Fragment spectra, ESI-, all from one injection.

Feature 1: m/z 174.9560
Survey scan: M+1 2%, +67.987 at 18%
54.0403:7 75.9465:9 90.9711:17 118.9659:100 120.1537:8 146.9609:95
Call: Reads as calcium adduct ion (CaC3H3O6-). Retention 116 s. Energy setting: 35.

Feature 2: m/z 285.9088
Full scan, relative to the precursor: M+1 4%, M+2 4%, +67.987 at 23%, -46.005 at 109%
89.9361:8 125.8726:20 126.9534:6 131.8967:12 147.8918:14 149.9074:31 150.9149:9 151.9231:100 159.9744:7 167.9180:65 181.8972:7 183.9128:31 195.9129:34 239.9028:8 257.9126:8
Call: Likely inorganic or metal-containing ion. Retention 116 s. Energy setting: 35.

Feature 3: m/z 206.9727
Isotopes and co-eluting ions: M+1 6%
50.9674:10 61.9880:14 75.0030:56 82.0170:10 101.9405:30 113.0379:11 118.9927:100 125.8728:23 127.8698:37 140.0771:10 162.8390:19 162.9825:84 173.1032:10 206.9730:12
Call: Likely inorganic or metal-containing ion. Retention 114 s. Energy setting: 35.

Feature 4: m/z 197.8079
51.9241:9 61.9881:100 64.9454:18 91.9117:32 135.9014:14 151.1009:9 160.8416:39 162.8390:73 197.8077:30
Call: Likely inorganic or metal-containing ion. This scan alone may not settle the call. Retention 116 s. Energy setting: 35.

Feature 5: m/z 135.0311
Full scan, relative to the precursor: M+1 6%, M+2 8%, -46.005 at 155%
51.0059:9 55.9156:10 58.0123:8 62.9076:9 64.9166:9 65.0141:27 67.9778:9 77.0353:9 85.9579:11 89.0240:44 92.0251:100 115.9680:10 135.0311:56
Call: Ion formula C5H3N4O-; adduct and structure open. Class: Imidazopyrimidines. This scan alone may not settle the call. Retention 113 s. Energy setting: 35.
Peak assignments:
  135.0311 C5H3N4O- (precursor)
  92.0251 C4H2N3- loss of HNCO
  65.0141 C3HN2- loss of C2H2N2O

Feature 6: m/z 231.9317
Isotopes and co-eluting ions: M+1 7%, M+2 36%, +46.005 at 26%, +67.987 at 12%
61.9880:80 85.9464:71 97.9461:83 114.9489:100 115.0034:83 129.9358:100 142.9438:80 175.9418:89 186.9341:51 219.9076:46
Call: Likely inorganic or metal-containing ion. Retention 114 s. Energy setting: 35.

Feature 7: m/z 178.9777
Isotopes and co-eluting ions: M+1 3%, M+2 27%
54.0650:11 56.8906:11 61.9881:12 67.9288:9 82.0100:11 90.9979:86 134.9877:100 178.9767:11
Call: Likely inorganic or metal-containing ion. This scan alone may not settle the call. Retention 116 s. Energy setting: 35.

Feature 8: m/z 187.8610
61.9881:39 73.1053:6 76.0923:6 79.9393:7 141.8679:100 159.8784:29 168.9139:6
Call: Likely inorganic or metal-containing ion. This scan alone may not settle the call. Retention 117 s. Energy setting: 35.

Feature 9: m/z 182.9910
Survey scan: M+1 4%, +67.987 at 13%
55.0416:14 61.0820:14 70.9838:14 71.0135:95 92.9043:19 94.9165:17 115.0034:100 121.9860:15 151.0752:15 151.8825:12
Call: [M-H+HCOONa]- of C4H4O4; best candidate, uncertain: Fumaric acid, O=C(O)C=CC(=O)O. This ion alone may not settle the call. Retention 119 s. Energy setting: 35.
Peak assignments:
  115.0034 C4H3O4- loss of CHNaO2
  71.0135 C3H3O2- loss of C2HNaO4

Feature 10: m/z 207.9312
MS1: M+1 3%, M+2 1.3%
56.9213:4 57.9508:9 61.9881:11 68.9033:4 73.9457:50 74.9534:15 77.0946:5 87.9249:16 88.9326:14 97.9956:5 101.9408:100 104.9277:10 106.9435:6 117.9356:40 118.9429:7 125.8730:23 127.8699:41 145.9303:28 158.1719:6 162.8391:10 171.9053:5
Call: Likely inorganic or metal-containing ion. Retention 115 s. Energy setting: 35.

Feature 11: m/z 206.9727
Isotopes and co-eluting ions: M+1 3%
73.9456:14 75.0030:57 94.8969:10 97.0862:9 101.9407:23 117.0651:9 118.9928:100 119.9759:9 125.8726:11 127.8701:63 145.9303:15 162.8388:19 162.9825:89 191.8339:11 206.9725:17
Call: Likely inorganic or metal-containing ion. Retention 119 s. Energy setting: 35.

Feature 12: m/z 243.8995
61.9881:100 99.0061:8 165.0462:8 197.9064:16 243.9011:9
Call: Likely inorganic or metal-containing ion. This scan alone may not settle the call. Retention 116 s. Energy setting: 35.

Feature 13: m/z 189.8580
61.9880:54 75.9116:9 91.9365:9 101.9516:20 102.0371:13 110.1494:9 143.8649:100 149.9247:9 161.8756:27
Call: Likely inorganic or metal-containing ion. This scan alone may not settle the call. Retention 114 s. Energy setting: 35.

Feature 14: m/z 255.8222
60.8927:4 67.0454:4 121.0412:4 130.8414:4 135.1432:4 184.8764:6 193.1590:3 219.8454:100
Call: Likely inorganic or metal-containing ion. Retention 117 s. Energy setting: 35.

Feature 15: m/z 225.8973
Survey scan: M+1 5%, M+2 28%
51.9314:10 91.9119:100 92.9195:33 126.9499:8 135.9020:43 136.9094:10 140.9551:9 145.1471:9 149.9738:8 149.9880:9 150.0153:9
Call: Likely inorganic or metal-containing ion. Retention 115 s. Energy setting: 35.

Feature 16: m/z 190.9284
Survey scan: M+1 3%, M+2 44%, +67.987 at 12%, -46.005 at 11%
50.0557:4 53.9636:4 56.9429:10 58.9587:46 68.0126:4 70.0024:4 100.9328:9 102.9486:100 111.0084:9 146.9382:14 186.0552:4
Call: Likely inorganic or metal-containing ion. Retention 117 s. Energy setting: 35.

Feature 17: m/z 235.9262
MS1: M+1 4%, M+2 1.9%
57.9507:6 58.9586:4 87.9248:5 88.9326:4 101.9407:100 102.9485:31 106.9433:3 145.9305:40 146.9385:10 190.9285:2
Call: Likely inorganic or metal-containing ion. Retention 115 s. Energy setting: 35.

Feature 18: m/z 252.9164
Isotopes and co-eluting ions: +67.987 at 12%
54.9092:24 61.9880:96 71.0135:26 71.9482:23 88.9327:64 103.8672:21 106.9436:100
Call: Likely inorganic or metal-containing ion. This scan alone may not settle the call. Retention 118 s. Energy setting: 35.

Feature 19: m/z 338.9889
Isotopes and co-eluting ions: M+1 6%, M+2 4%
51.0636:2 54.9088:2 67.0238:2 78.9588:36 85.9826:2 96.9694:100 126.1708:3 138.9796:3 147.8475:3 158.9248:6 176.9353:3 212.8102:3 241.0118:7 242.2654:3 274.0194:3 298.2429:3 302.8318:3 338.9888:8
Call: Likely formula C6H14O12P2 ([M-H]-, ion C6H13O12P2-). This scan alone may not settle the call. Retention 113 s. Energy setting: 35.
Chance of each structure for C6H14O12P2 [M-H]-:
  Fosfructose, O=P(O)(O)OCC1OC(O)(COP(=O)(O)O)C(O)C1O, p=24%
  Fructose 2,6-bisphosphate, O=P(O)(O)OCC1OC(CO)(OP(=O)(O)O)C(O)C1O, p=8%
  Glucose-1,6-diphosphate, O=P(O)(O)OCC1OC(OP(=O)(O)O)C(O)C(O)C1O, p=6%
  1,6-di-O-phosphono-fructose, O=C(COP(=O)(O)O)C(O)C(O)C(O)COP(=O)(O)O, p=5%
  not listed, p=57%
Peak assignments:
  338.9888 C6H13O12P2- (precursor)
  241.0118 C6H10O8P- loss of H3PO4
  96.9694 H2O4P-
  78.9588 O3P-

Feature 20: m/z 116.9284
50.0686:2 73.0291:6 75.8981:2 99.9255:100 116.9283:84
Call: Likely inorganic or metal-containing ion. Retention 115 s. Energy setting: 35.

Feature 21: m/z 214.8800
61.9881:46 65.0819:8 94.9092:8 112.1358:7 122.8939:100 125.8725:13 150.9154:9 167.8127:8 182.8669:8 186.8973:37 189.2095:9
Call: Likely inorganic or metal-containing ion. This scan alone may not settle the call. Retention 118 s. Energy setting: 35.

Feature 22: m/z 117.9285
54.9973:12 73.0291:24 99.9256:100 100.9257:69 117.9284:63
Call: Likely inorganic or metal-containing ion. Retention 116 s. Energy setting: 35.

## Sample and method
Species: Vibrio cholerae
Mass spectrometer: Thermo Fusion Orbitrap
Study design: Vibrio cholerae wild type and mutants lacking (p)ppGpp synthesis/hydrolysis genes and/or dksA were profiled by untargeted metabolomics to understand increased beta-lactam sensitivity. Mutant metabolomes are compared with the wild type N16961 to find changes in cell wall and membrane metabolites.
Method: rp neg
Material: bacterial cells
Strain: N16961 background
Title: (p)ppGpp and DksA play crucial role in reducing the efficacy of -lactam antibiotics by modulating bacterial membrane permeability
